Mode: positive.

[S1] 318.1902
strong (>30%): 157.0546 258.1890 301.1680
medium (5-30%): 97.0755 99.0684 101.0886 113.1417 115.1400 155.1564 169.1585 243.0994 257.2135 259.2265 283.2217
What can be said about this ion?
The ion is C15H28NO6+. This scan alone may not settle the call. Observed at 207 s.

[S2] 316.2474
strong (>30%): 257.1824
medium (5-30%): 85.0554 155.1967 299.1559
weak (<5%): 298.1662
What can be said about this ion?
Tentative composition C17H34NO4+. This scan alone may not settle the call. Some main peaks are unassigned, so the spectrum may be mixed. Observed at 208 s.

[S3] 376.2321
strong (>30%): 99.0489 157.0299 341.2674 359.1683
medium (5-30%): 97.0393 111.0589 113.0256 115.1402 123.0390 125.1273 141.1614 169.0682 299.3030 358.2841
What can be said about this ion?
Tentative composition C18H34NO7+. This scan alone may not settle the call. Some main peaks are unassigned, so the spectrum may be mixed. Observed at 210 s.

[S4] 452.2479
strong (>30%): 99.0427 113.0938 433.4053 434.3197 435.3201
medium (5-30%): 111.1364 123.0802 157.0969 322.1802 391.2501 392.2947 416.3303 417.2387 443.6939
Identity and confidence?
Fragments with one fitting formula: 157.0969 C7H13N2O2+, 123.0802 C8H11O+. Formula: undetermined. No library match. Observed at 215 s.

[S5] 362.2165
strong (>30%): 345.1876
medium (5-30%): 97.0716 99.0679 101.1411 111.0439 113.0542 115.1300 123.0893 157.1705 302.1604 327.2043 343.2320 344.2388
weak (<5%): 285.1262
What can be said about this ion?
The ion is C17H32NO7+. This scan alone may not settle the call. Observed at 217 s.

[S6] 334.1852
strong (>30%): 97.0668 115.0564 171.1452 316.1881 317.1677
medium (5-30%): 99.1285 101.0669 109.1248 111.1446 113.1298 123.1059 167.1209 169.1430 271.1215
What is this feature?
The ion is C15H28NO7+. This scan alone may not settle the call. Some main peaks are unassigned, so the spectrum may be mixed. Observed at 218 s.

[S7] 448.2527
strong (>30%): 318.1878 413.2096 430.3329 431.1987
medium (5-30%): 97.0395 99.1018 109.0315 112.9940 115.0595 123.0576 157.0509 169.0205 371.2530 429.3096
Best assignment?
Fragments with one fitting formula: 157.0509 C8H5N4+, 97.0395 C4H5N2O+. Formula: undetermined. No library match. Observed at 225 s.

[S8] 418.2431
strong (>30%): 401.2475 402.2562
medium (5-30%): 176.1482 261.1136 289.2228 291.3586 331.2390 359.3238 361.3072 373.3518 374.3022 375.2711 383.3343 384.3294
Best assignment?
Tentative composition C20H36NO8+. This scan alone may not settle the call. Some main peaks are unassigned, so the spectrum may be mixed. Observed at 227 s.

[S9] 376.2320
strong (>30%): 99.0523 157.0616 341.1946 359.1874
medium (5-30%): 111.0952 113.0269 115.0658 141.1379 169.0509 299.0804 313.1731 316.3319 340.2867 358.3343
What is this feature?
Losses from the precursor: H2O + NH3 to 341.1946. Fragments with one fitting formula: 141.1379 C8H17N2+. Formula: undetermined. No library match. Observed at 233 s.

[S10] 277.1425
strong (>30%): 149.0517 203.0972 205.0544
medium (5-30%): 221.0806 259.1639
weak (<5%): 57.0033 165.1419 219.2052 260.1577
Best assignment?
Tentative composition C16H21O4+. This scan alone may not settle the call. Some main peaks are unassigned, so the spectrum may be mixed. Observed at 234 s.

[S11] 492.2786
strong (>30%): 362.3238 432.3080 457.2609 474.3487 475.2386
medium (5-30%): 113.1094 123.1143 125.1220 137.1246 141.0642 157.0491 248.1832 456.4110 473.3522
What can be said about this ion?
The ion is C23H42NO10+. This scan alone may not settle the call. Observed at 237 s.

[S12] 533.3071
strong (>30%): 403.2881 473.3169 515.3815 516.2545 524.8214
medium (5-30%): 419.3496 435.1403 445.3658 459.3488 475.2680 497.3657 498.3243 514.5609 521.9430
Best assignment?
Tentative composition C28H46NaO8+. Some main peaks are unassigned, so the spectrum may be mixed. Observed at 238 s.

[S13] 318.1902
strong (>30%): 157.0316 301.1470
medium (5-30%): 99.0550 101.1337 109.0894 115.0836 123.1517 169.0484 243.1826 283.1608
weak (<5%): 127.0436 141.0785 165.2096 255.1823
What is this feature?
The ion is C15H28NO6+. This scan alone may not settle the call. Some main peaks are unassigned, so the spectrum may be mixed. Observed at 242 s.

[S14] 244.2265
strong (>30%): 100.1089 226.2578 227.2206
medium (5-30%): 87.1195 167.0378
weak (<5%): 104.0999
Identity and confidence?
Tentative composition C14H30NO2+. This scan alone may not settle the call. Observed at 244 s.

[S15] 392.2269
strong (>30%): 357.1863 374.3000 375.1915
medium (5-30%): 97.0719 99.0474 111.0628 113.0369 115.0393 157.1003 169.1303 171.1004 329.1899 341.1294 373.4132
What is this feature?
Tentative composition C18H34NO8+. This scan alone may not settle the call. Observed at 245 s.

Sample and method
Source: Homo sapiens
MS platform: LTQ Velos ETD
Study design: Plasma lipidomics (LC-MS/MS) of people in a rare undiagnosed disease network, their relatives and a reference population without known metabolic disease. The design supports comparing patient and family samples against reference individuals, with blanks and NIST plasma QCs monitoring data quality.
Method: LC-MS/MS lipidomics positive mode
Material: blood plasma
Clinical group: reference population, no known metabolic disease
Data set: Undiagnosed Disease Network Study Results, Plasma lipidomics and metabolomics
